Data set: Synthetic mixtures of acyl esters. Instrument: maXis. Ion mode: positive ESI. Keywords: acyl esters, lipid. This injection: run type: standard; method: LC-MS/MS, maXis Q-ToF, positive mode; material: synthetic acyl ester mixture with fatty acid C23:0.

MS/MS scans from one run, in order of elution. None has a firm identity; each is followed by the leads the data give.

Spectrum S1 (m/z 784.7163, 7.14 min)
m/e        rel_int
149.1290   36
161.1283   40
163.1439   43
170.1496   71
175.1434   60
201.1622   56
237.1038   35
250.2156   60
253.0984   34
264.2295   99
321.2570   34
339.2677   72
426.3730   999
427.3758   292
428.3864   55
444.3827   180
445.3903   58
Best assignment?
Tentative composition C51H94NO4+. Estimated probability 0.69.
Candidates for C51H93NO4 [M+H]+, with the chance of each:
- CCCCCCCCCCCCCCCCCCCCCC(=O)OC1CCC2(C)C(C1)CC(O)C1C2CCC2(C)C(C(C)CCC(=O)NCCC(C)C)CCC12 (in silico): 0.11
- other: 0.89
Assigned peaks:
- 444.3827 C29H50NO2+
- 428.3864 C29H50NO+
- 426.3730 C29H48NO+
- 339.2677 C24H35O+
- 250.2156 C16H28NO+

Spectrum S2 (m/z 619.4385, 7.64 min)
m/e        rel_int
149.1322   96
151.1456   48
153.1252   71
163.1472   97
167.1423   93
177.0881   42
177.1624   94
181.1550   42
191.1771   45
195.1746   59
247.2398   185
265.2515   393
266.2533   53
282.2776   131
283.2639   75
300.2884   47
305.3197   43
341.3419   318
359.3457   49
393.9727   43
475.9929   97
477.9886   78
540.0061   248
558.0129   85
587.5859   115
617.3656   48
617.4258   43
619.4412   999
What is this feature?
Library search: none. Formula: undetermined. Low-mass fragments fit 163.1472 C12H19+, 149.1322 C11H17+.

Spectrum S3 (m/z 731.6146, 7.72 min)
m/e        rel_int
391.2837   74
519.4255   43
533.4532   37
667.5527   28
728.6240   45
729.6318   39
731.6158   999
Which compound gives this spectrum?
Tentative composition C44H84NaO6+. This scan alone may not settle the call.
